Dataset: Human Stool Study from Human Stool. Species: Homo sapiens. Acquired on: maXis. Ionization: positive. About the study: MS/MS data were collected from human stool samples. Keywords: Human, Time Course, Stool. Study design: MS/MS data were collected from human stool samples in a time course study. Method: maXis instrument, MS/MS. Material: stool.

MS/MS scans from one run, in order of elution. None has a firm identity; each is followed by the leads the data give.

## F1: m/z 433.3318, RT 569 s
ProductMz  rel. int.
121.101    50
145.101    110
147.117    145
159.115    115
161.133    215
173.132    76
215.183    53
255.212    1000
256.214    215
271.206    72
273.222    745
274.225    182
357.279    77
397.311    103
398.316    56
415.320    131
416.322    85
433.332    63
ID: [M+H]+ of C27H44O4; a weak lead is Barbourgenin, CC1C2C(CC3C4CCC5CC(O)CCC5(C)C4CCC32C)OC12CCC(CO)CO2 or something close to it. (p = 0.50).
Peak assignments: 121.101 = C9H13+; 145.101 = C11H13+; 147.117 = C11H15+; 161.133 = C12H17+; 173.132 = C13H17+; 255.212 = C19H27+; 271.206 = C19H27O+; 273.222 = C19H29O+; 357.279 = C24H37O2+; 397.311 = C27H41O2+; 415.320 = C27H43O3+; 433.332 = C27H45O4+ precursor

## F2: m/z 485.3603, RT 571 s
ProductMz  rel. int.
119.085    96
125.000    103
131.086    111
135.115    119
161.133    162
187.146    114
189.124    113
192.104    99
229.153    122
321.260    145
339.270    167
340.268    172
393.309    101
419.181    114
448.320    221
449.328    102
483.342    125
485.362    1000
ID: Small ions: 161.133 C12H17+, 131.086 C10H11+, 119.085 C9H11+. Formula: undetermined. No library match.

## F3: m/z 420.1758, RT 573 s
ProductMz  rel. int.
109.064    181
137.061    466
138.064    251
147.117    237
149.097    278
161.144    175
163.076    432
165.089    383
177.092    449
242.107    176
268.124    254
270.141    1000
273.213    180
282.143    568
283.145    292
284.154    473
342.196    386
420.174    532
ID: Small ions: 149.097 C10H13O+, 147.117 C11H15+. Formula: undetermined. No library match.

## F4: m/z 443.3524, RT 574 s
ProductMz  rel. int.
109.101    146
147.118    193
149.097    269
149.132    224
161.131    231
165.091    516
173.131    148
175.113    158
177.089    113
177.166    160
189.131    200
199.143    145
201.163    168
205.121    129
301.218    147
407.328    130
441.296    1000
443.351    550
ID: Ion formula probably C29H47O3+.

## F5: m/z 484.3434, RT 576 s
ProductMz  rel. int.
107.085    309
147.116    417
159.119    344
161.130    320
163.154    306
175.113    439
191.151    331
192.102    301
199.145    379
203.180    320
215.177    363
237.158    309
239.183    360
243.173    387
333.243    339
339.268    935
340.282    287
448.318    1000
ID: Ion formula probably C30H46NO4+. Some main peaks are unassigned, so the spectrum may be mixed.

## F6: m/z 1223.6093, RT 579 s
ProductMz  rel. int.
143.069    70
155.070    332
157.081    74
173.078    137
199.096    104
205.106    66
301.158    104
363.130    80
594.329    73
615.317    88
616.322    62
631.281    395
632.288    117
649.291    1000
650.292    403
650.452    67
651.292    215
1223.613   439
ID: Ion formula probably C58H95O27+. Some main peaks are unassigned, so the spectrum may be mixed.

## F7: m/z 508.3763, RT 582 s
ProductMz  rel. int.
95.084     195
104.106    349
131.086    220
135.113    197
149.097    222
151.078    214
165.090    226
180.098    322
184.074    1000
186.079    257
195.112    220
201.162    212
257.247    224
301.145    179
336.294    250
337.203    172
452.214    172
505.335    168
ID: Small ions: 149.097 C10H13O+, 135.113 C5H15N2O2+, 131.086 C10H11+, 104.106 C5H14NO+. Formula: undetermined. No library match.

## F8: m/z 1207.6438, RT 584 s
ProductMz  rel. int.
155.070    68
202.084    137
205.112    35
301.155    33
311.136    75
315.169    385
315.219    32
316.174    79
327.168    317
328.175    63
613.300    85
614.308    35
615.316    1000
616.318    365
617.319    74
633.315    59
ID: The ion is C66H88N8NaO12+. Another ion of the same compound would help confirm this. Some main peaks are unassigned, so the spectrum may be mixed.

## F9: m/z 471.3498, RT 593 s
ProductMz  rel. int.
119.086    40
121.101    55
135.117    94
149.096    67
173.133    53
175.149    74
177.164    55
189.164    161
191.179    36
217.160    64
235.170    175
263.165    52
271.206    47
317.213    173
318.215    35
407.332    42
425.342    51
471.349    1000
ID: [M+H]+ of C30H46O4, probably enoxolone, CC1(C(=O)O)CCC2(C)CCC3(C)C(=CC(=O)C4C5(C)CCC(O)C(C)(C)C5CCC43C)C2C1. (p = 0.86).
Chance of each structure for C30H46O4 [M+H]+: enoxolone, CC1(C(=O)O)CCC2(C)CCC3(C)C(=CC(=O)C4C5(C)CCC(O)C(C)(C)C5CCC43C)C2C1 (0.86); other (0.14)
Peak assignments: 119.086 = C9H11+; 121.101 = C9H13+; 135.117 = C10H15+; 149.096 = C10H13O+; 173.133 = C13H17+; 175.149 = C13H19+; 177.164 = C13H21+; 189.164 = C14H21+; 191.179 = C14H23+; 217.160 = C15H21O+; 235.170 = C15H23O2+; 263.165 = C16H23O3+; 271.206 = C19H27O+; 317.213 = C20H29O3+; 407.332 = C29H43O+; 425.342 = C29H45O2+; 471.349 = C30H47O4+ precursor

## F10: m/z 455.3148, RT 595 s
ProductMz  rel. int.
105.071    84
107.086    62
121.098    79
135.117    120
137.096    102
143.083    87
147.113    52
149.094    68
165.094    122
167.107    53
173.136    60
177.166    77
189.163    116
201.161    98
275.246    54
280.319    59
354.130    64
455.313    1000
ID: Ion formula probably C29H43O4+. This scan alone may not settle the call.

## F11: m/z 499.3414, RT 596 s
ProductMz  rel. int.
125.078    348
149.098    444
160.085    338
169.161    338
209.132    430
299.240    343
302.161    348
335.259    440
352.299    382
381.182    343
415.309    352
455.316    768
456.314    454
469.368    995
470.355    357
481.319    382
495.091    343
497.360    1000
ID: Ion formula probably C31H47O5+. This scan alone may not settle the call.

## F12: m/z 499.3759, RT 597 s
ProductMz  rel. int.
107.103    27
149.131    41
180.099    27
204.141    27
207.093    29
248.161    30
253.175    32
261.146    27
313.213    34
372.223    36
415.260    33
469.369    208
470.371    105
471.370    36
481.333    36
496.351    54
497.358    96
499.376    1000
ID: Ion formula probably C30H52NaO4+.

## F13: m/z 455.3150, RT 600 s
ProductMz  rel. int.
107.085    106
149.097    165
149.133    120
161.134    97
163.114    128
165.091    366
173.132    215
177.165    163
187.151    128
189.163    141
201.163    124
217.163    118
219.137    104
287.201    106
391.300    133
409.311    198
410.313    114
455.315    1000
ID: C27H44NaO4+; most likely C27H44O4 as [M+Na]+. No structure assigned. Another ion of the same compound would help confirm this. (p = 0.86).
Peak assignments: 107.085 = C8H11+; 149.097 = C10H13O+; 149.133 = C11H17+; 165.091 = C10H13O2+; 173.132 = C13H17+; 177.165 = C13H21+; 201.163 = C15H21+; 287.201 = C19H27O2+; 391.300 = C26H40NaO+; 410.313 = C26H43NaO2+•; 455.315 = C27H44NaO4+ precursor

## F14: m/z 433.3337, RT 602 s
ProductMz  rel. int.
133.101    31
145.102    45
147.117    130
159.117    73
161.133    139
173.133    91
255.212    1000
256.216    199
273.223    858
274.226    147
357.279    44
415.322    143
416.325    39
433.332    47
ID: [M+H]+ of C27H44O4; a weak lead is Barbourgenin, CC1C2C(CC3C4CCC5CC(O)CCC5(C)C4CCC32C)OC12CCC(CO)CO2 or something close to it. (p = 0.50).
Peak assignments: 145.102 = C11H13+; 147.117 = C11H15+; 159.117 = C12H15+; 161.133 = C12H17+; 173.133 = C13H17+; 255.212 = C19H27+; 273.223 = C19H29O+; 357.279 = C24H37O2+; 415.322 = C27H43O3+; 433.332 = C27H45O4+ precursor

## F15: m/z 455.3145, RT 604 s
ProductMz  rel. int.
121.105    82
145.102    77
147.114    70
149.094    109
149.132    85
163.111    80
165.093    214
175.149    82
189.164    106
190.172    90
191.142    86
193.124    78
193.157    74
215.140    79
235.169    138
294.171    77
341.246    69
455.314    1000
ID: Ion formula probably C29H43O4+. This scan alone may not settle the call.

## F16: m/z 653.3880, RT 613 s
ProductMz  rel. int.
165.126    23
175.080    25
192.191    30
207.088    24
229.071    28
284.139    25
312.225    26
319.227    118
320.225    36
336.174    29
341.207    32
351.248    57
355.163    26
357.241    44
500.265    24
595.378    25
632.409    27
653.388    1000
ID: The ion is C33H58NaO11+. Another ion of the same compound would help confirm this.

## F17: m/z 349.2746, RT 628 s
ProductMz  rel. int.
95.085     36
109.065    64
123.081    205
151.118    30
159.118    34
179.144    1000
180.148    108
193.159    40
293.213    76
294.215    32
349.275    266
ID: [M+H]+ of C22H36O3; a weak lead is 12,15-Epoxy-13,14-dimethyleicosa-10,12,14-trienoic acid, CCCCCc1oc(C=CCCCCCCCCC(=O)O)c(C)c1C or something close to it. (p = 0.51).
Chance of each structure for C22H36O3 [M+H]+: 12,15-Epoxy-13,14-dimethyleicosa-10,12,14-trienoic acid, CCCCCc1oc(C=CCCCCCCCCC(=O)O)c(C)c1C (0.35); 10-(4-octylfuran-3-yl)dec-8-enoic acid, CCCCCCCCc1cocc1CC=CCCCCCCC(=O)O (0.04); other (0.61)
Peak assignments: 109.065 = C7H9O+; 123.081 = C8H11O+; 179.144 = C12H19O+; 293.213 = C18H29O3+; 349.275 = C22H37O3+ precursor

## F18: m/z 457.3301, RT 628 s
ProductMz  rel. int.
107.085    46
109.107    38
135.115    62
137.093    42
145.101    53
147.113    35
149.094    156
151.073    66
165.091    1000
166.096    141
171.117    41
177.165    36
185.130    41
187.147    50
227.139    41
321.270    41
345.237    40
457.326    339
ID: Ion formula probably C29H45O4+. This scan alone may not settle the call. (p = 0.76).
Peak assignments: 107.085 = C8H11+; 145.101 = C11H13+; 165.091 = C10H13O2+; 171.117 = C13H15+; 187.147 = C14H19+; 457.326 = C29H45O4+ precursor

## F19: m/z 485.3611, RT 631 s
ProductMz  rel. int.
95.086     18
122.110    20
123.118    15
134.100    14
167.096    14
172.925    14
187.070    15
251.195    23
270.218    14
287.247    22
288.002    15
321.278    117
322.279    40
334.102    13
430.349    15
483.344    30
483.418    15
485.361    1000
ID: Ion formula probably C29H50NaO4+.

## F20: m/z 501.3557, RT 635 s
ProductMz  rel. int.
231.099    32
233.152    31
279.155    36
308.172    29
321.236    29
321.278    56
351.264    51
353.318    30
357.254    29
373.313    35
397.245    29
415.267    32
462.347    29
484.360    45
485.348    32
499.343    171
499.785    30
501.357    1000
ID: Ion formula probably C29H50NaO5+. The call may need more than this one scan.

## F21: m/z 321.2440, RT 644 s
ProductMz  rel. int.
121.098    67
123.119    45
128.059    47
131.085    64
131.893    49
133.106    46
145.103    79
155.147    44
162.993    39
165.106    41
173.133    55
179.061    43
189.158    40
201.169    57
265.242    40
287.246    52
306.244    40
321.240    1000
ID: Ion formula probably C20H33O3+.

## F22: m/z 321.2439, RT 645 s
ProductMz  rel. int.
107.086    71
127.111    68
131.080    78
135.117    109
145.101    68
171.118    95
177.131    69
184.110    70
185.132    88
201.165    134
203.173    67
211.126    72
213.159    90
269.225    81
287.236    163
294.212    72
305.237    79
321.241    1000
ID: Ion formula probably C20H33O3+.

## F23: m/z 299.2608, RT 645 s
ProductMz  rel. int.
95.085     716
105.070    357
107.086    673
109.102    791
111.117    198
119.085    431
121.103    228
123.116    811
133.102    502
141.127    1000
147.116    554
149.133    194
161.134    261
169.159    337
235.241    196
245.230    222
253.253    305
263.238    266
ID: Tentatively 10-Oxooctadecanoic acid, CCCCCCCCC(=O)CCCCCCCCC(=O)O (C18H34O3, [M+H]+). Likely class: Fatty Acyls. (p = 0.62).
Chance of each structure for C18H34O3 [M+H]+: 10-Oxooctadecanoic acid, CCCCCCCCC(=O)CCCCCCCCC(=O)O (0.62); FA 18:1+1O, CCCCCCCCC1OC1CCCCCCCC(=O)O (0.04); other (0.34)
Peak assignments: 95.085 = C7H11+; 105.070 = C8H9+; 107.086 = C8H11+; 109.102 = C8H13+; 111.117 = C8H15+; 119.085 = C9H11+; 123.116 = C9H15+; 141.127 = C9H17O+; 147.116 = C11H15+; 149.133 = C11H17+; 169.159 = C11H21O+; 235.241 = C17H31+; 253.253 = C17H33O+; 263.238 = C18H31O+

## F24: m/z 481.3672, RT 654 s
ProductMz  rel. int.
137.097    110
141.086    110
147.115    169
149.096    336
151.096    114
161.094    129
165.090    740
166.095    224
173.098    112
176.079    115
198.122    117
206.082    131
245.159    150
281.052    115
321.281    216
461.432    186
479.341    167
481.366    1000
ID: Small ions: 137.097 C9H13O+. Formula: undetermined. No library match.

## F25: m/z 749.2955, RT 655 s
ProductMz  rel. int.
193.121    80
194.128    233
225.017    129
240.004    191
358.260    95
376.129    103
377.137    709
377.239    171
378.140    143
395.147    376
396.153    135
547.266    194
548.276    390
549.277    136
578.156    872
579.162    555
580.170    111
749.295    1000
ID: [M+Na]+ of C42H46O11; a weak lead is CC(=CCOc1c2c(cc3occc13)OC1(C=C2)OC(CCC(C)=CCOc2c3ccoc3cc3oc(=O)ccc23)C(C)(C)O1)CCC(O)C(C)(C)O or something close to it. (p = 0.51).
Chance of each structure for C42H46O11 [M+Na]+: CC(=CCOc1c2c(cc3occc13)OC1(C=C2)OC(CCC(C)=CCOc2c3ccoc3cc3oc(=O)ccc23)C(C)(C)O1)CCC(O)C(C)(C)O (0.37); Paradisin A, CC(=CCOc1c2ccoc2cc2oc(=O)ccc12)CCC(OC(C)(C)C(O)CCC(C)=CCOc1c2ccoc2cc2oc(=O)ccc12)C(C)(C)O (0.19); CC(=CCOc1c2c(cc3ccoc13)OC1(C=C2)OC(CCC(C)=CCOc2c3ccoc3cc3oc(=O)ccc23)C(C)(C)O1)CCC(O)C(C)(C)O (0.04); other (0.40)
Peak assignments: 193.121 = C10H18NaO2+; 578.156 = C32H27NaO9+•; 749.295 = C42H46NaO11+ precursor
